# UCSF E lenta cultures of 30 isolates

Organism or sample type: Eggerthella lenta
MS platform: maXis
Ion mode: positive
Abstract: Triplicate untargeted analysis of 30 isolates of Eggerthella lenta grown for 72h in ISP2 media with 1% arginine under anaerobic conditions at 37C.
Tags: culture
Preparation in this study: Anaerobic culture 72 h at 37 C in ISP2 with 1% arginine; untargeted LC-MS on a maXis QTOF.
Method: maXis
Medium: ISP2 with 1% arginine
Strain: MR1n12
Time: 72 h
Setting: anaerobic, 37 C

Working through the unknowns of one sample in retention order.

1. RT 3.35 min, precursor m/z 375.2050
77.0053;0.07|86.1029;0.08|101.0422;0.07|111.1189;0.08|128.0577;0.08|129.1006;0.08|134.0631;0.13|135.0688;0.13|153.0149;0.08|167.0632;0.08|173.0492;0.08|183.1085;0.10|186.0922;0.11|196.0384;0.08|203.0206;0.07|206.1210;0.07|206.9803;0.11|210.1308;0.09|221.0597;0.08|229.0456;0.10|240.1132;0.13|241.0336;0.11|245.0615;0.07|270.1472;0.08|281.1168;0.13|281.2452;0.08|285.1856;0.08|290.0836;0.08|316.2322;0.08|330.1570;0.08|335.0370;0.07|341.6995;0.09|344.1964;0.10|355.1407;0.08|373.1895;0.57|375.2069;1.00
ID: Ion formula probably C22H28N2NaO2+. This ion alone may not settle the call.

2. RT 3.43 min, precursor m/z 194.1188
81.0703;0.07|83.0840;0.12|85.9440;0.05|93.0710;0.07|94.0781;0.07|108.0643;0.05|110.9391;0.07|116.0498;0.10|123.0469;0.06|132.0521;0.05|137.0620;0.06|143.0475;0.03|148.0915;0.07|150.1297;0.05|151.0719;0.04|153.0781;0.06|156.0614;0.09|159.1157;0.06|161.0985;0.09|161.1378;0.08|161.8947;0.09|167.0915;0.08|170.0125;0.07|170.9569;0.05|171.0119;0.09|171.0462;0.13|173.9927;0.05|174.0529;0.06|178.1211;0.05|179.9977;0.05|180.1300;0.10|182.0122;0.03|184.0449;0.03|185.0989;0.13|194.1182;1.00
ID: The ion is C11H16NO2+. A better scan would help confirm this.

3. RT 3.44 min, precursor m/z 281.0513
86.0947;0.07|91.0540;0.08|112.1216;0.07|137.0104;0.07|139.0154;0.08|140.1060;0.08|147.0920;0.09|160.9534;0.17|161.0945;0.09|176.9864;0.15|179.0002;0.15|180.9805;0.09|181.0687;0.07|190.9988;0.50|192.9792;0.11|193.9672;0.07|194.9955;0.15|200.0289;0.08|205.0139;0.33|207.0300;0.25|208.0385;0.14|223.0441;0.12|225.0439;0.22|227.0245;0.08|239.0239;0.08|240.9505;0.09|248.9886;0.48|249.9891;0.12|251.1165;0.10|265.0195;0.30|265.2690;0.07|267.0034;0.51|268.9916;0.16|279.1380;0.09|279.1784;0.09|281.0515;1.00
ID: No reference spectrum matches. No confident formula. Fragments with one fitting formula: 91.0540 C7H7+. Possible markers: 91.0540 (benzyl or tropylium).

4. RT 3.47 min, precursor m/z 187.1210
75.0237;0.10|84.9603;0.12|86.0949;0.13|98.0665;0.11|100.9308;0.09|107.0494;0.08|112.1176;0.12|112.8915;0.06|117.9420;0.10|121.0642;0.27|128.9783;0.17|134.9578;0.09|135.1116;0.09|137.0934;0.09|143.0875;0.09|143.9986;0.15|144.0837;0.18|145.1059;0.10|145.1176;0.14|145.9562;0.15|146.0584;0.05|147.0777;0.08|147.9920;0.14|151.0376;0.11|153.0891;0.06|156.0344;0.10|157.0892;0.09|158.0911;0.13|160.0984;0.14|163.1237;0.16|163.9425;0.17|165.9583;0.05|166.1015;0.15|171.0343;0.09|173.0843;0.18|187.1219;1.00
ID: The ion is C10H16N2Na+. This ion alone may not settle the call. Much of the strong signal is not assigned to this ion.

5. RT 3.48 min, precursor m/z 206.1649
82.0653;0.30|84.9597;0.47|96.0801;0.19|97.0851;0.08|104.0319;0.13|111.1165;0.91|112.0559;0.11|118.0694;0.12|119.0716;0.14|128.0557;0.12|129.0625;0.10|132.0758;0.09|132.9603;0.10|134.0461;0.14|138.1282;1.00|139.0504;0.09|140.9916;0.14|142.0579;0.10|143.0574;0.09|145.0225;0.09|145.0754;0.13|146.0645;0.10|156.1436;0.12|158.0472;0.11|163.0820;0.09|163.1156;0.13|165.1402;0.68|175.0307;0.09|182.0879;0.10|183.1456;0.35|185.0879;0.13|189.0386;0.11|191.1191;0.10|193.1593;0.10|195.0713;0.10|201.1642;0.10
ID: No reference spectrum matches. No confident formula. Fragments with one fitting formula: 138.1282 C9H16N+, 111.1165 C8H15+, 96.0801 C6H10N+, 82.0653 C5H8N+.

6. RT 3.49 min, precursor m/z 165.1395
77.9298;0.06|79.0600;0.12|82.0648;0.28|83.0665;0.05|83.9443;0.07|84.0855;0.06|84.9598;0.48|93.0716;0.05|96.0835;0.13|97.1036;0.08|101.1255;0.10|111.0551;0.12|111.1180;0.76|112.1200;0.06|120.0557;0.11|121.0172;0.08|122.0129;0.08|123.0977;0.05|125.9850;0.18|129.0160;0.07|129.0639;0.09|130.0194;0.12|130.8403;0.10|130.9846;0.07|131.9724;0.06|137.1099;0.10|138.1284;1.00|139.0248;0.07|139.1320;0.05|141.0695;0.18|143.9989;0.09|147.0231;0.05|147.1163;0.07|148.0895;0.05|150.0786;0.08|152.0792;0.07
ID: Ion C10H17N2+, likely [M+H]+ of C10H16N2; structure open. A better scan would help confirm this.
Peak formulas, by exact mass: 138.1284: C9H16N+; 111.1180: C8H15+; 82.0648: C5H8N+

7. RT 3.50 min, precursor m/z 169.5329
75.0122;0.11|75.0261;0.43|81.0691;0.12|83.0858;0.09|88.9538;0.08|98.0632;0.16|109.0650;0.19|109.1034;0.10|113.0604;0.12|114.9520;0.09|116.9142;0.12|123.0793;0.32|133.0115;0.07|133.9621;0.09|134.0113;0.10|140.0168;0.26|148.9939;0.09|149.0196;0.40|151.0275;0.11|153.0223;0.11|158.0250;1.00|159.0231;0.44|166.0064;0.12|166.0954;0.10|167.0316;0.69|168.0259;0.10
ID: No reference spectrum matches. No confident formula.

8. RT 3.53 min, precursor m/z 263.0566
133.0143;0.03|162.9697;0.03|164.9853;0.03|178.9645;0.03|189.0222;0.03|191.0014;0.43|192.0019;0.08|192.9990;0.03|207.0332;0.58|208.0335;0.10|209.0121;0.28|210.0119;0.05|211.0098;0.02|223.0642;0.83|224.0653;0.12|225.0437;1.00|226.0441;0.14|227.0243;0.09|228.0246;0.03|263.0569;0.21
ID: Reads as siloxane background ion.

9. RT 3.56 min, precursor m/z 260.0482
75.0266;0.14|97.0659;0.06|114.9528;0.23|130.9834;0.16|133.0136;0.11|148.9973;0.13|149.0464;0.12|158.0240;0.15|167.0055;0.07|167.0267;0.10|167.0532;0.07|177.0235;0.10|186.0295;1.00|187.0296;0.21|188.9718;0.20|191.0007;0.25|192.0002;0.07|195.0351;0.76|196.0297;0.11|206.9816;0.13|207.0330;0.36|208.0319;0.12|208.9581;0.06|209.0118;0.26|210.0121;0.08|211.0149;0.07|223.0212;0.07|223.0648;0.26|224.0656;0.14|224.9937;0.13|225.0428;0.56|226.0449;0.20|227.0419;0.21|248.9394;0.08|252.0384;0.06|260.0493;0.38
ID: Reads as metal adduct ion.

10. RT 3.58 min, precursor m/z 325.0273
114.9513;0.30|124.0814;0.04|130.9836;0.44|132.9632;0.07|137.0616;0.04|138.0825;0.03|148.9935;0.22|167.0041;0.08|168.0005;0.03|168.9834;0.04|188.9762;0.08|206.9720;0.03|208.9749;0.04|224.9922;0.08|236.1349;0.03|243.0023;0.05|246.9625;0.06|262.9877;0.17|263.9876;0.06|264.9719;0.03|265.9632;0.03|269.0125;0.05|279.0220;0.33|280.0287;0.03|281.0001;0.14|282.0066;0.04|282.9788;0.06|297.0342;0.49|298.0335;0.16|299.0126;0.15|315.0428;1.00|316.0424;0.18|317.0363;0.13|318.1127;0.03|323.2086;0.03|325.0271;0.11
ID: Likely calcium adduct ion: CaC9H17O8S+.

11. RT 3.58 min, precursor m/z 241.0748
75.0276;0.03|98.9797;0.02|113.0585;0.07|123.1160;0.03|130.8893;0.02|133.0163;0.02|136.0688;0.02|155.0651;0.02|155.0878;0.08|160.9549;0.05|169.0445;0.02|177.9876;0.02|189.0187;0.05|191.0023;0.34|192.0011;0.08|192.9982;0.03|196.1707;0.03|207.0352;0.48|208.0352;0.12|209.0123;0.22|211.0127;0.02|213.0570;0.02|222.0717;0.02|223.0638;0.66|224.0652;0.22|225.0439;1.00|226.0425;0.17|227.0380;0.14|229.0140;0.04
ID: Reads as siloxane background ion.

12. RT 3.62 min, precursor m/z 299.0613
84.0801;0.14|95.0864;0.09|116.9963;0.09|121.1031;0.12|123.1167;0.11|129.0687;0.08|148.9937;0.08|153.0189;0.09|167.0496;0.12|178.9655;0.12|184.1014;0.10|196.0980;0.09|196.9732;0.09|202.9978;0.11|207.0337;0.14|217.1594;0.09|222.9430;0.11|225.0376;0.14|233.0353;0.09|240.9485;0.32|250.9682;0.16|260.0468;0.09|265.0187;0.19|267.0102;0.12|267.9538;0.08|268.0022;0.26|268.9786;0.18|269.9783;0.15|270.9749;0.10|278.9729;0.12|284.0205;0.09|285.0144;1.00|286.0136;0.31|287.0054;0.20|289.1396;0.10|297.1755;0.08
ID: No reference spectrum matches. No confident formula. Fragments with one fitting formula: 95.0864 C7H11+, 84.0801 C5H10N+.

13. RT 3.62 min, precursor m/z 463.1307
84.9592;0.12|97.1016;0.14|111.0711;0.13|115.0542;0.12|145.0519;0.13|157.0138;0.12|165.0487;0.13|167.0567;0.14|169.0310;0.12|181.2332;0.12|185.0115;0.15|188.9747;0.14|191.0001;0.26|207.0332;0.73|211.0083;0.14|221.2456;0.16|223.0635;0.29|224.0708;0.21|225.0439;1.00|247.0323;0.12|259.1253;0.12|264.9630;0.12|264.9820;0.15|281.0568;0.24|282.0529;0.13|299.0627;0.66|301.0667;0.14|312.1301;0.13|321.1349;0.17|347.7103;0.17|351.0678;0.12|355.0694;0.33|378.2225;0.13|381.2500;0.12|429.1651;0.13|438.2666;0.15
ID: Ion formula probably C23H22F3N2O3S+. A better scan would help confirm this.
Peak formulas, by exact mass: 355.0694: C19H10F3N2O2+; 282.0529: C17H7F3N+; 169.0310: C8H9O2S+; 157.0138: C4H7F2O2S+; 145.0519: C9H7NO+•; 115.0542: C9H7+; 97.1016: C7H13+

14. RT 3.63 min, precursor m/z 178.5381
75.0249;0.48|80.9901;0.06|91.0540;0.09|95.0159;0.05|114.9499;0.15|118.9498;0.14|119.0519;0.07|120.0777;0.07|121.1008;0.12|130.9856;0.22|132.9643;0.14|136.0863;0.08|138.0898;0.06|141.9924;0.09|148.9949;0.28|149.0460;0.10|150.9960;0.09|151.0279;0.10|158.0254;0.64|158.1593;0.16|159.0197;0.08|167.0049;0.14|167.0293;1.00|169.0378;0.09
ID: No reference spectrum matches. No confident formula.

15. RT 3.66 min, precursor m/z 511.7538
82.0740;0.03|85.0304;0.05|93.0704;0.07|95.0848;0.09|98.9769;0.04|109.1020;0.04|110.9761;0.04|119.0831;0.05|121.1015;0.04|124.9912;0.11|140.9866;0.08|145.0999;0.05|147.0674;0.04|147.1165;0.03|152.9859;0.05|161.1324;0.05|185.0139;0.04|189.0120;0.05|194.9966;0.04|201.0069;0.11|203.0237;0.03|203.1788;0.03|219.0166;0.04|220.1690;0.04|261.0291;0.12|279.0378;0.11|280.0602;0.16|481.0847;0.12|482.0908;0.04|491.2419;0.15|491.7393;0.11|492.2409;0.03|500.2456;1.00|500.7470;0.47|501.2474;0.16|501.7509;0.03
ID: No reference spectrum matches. No confident formula. Fragments with one fitting formula: 161.1324 C12H17+, 93.0704 C7H9+.

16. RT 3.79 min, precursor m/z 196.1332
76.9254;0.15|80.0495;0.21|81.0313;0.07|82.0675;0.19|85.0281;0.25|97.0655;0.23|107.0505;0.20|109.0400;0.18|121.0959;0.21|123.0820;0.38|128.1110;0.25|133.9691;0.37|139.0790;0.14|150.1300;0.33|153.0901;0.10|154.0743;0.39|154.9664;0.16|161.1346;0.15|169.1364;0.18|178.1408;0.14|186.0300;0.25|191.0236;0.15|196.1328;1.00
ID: Ion formula probably C11H18NO2+.
